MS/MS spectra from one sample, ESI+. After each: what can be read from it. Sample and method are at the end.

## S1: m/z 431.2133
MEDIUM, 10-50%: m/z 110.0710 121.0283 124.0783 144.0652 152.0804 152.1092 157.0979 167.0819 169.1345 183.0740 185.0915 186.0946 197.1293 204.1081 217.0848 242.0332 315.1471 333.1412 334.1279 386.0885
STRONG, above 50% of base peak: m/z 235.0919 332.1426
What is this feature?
Tentative composition C18H31N4O8+. This scan alone may not settle the call. RT = 0.7 min

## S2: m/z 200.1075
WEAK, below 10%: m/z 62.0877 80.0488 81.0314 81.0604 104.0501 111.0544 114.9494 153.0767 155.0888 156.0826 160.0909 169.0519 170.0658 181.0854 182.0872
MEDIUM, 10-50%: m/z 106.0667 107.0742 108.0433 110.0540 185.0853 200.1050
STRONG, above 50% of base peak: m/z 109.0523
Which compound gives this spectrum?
Likely formula C13H13NO ([M+H]+, ion C13H14NO+). This scan alone may not settle the call. (p = 0.93). RT = 2.8 min.
Peak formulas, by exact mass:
200.1050 = C13H14NO+ (precursor)
109.0523 = C6H7NO+•
108.0433 = C6H6NO+ (C7H8 lost)
104.0501 = C7H6N+ (C6H8O lost)
80.0488 = C5H6N+

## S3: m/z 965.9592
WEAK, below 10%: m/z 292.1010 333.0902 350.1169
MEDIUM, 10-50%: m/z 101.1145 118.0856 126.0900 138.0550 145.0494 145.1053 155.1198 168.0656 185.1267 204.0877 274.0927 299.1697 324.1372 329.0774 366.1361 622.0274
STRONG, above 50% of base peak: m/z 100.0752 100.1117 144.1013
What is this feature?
By mass alone: 168.0656 C8H10NO3+, 138.0550 C7H8NO2+, 118.0856 C5H12NO2+, 100.1117 C6H14N+. Formula: undetermined. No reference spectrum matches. RT = 1.8 min

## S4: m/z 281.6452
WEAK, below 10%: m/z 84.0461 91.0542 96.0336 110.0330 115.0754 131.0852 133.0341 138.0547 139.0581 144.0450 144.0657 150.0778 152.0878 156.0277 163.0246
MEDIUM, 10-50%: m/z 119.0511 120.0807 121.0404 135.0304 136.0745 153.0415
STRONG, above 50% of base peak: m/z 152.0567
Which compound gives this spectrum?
Formula: undetermined. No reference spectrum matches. RT = 0.4 min

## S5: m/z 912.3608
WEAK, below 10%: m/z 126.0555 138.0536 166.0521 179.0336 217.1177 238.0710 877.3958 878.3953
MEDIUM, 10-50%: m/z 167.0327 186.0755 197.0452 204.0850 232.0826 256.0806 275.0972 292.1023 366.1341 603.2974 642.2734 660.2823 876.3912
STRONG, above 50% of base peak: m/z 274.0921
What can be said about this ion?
By mass alone: 126.0555 C6H8NO2+. Formula: undetermined. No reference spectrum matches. RT = 0.9 min

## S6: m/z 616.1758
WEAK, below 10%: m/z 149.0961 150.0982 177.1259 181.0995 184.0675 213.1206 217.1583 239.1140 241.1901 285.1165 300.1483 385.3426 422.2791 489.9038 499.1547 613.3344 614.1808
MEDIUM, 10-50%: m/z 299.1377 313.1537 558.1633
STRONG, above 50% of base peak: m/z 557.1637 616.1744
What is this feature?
By mass alone: 149.0961 C10H13O+. Formula: undetermined. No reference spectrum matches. RT = 3.0 min

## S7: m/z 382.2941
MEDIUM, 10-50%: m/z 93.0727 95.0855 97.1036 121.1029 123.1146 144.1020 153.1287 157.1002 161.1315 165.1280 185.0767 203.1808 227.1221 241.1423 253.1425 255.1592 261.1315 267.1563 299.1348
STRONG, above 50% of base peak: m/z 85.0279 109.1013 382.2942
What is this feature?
Tentative composition C22H40NO4+. RT = 2.9 min

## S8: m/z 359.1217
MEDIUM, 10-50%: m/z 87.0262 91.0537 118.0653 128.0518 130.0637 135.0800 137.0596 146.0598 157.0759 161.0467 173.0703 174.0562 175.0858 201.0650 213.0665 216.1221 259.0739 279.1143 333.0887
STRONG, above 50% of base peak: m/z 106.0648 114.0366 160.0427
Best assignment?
By mass alone: 157.0759 C10H9N2+, 118.0653 C8H8N+, 106.0648 C7H8N+, 91.0537 C7H7+. Formula: undetermined. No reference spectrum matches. RT = 2.1 min

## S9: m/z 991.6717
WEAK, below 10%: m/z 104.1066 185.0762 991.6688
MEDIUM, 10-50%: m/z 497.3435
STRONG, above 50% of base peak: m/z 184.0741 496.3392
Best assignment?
Ion formula C48H101N2O14P2+; adduct and structure open. RT = 3.5 min

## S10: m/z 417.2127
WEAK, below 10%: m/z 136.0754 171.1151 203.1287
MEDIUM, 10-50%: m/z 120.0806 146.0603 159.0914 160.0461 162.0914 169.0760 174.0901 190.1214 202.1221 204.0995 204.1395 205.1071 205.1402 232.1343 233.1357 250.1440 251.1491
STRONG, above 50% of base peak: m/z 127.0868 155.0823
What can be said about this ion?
Tentative composition C21H29N4O5+. (p = 0.54). RT = 1.9 min.
Candidates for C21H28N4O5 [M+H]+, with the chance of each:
NCC(=O)N1CCCC1C(=O)NC(Cc1ccccc1)C(=O)N1CCCC1C(=O)O (in silico) (0.10)
NC(Cc1ccccc1)C(=O)N1CCCC1C(=O)NCC(=O)N1CCCC1C(=O)O (0.04)
something else (0.86)
Peak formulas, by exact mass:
251.1491 = C12H19N4O2+
250.1440 = C14H20NO3+
203.1287 = C11H15N4+
202.1221 = C13H16NO+
174.0901 = C11H12NO+
169.0760 = C11H9N2+
162.0914 = C10H12NO+
159.0914 = C10H11N2+
146.0603 = C9H8NO+
136.0754 = C8H10NO+
127.0868 = C6H11N2O+
120.0806 = C8H10N+

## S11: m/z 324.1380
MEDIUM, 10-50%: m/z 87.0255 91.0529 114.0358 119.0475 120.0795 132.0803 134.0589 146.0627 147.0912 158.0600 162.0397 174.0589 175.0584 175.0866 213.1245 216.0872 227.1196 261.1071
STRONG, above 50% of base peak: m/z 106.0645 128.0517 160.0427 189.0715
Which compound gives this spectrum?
Likely CC1(C)SC(CNC(=O)C(N)c2ccccc2)NC1C(=O)O (C15H21N3O3S, [M+H]+). (p = 0.76). RT = 1.3 min.
Candidates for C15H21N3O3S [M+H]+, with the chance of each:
CC1(C)SC(CNC(=O)C(N)c2ccccc2)NC1C(=O)O (0.76)
something else (0.24)
Peak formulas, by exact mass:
213.1245 = C13H15N3+•
175.0866 = C10H11N2O+
174.0589 = C7H12NO2S+ (piece *CC1NC(C(=O)O)C(C)(C)S1)
160.0427 = C6H10NO2S+ (piece *C1NC(C(=O)O)C(C)(C)S1)
158.0600 = C10H8NO+
147.0912 = C9H11N2+
146.0627 = C6H12NOS+
134.0589 = C8H8NO+ (piece *C(=O)C(N)c1ccccc1)
132.0803 = C9H10N+
128.0517 = C6H10NS+
119.0475 = C6H5N3+•
106.0645 = C7H8N+ (piece *C(N)c1ccccc1)
87.0255 = C4H7S+

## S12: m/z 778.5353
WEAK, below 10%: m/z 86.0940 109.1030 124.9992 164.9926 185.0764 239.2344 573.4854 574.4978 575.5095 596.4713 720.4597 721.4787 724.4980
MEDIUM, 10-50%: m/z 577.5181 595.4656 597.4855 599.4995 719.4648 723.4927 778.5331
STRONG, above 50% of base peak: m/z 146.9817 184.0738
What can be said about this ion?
Tentative composition C42H78NNaO8P+. (p = 0.59). RT = 5.2 min.
Peak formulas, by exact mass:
778.5331 = C42H78NNaO8P+ (precursor)
721.4787 = C39H71NaO8P+ (C3H7N lost)
720.4597 = C38H68NNaO8P+ (C4H10 lost)
719.4648 = C39H69NaO8P+ (C3H9N lost)
164.9926 = C2H7NaO5P+
146.9817 = C2H5NaO4P+

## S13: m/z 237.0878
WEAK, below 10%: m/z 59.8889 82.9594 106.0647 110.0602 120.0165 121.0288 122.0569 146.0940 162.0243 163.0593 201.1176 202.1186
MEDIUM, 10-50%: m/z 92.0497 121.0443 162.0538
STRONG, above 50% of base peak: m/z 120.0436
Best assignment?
[M+H]+ of C11H12N2O4; best candidate, uncertain: 2-[(4-acetamidobenzoyl)amino]acetic acid, CC(=O)Nc1ccc(C(=O)NCC(=O)O)cc1. This scan alone may not settle the call. (p = 0.63). RT = 1.5 min.
Candidates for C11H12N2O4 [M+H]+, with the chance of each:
2-[(4-acetamidobenzoyl)amino]acetic acid, CC(=O)Nc1ccc(C(=O)NCC(=O)O)cc1 (0.63)
something else (0.37)
Peak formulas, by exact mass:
162.0538 = C9H8NO2+ (C2H5NO2 lost)
121.0288 = C7H5O2+
120.0436 = C7H6NO+
110.0602 = C6H8NO+
106.0647 = C7H8N+
92.0497 = C6H6N+

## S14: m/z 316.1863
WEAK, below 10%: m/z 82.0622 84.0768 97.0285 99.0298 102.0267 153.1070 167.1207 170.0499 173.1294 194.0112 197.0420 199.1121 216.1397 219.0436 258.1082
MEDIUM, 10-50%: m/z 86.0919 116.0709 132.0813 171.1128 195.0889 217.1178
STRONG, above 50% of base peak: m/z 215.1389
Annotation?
Likely formula C14H25N3O5 ([M+H]+, ion C14H26N3O5+). (p = 0.80). RT = 0.7 min.
Candidates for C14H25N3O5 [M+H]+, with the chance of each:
Thr-Val-Pro, CC(C)C(NC(=O)C(N)C(C)O)C(=O)N1CCCC1C(=O)O (0.15)
CNC(CO)C(=O)N1CCCC1C(=O)NC(C(=O)O)C(C)C (in silico) (0.03)
something else (0.82)
Peak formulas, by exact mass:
258.1082 = C10H16N3O5+ (C4H10 lost)
217.1178 = C9H17N2O4+ (C5H9NO lost)
215.1389 = C10H19N2O3+
195.0889 = C10H13NO3+•
171.1128 = C8H15N2O2+
132.0813 = C9H10N+
116.0709 = C5H10NO2+
97.0285 = C5H5O2+

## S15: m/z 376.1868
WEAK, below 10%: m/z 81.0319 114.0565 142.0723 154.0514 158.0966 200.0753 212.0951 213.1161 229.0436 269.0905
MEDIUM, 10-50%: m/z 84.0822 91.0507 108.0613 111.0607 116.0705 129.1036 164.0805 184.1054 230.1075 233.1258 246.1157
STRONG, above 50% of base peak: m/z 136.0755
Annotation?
Tentative composition C19H26N3O5+. (p = 0.54). RT = 1.7 min.
Peak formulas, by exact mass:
246.1157 = C17H14N2+•
230.1075 = C18H14+•
158.0966 = C11H12N+
136.0755 = C8H10NO+
116.0705 = C5H10NO2+
91.0507 = C2H7N2O2+

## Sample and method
Organism or sample type: Mus musculus
Mass spectrometer: impact
Genotype: ApoE knockout
Material: feces
Study: ApoE-Knockout Mice Hypoxia Antibiotics
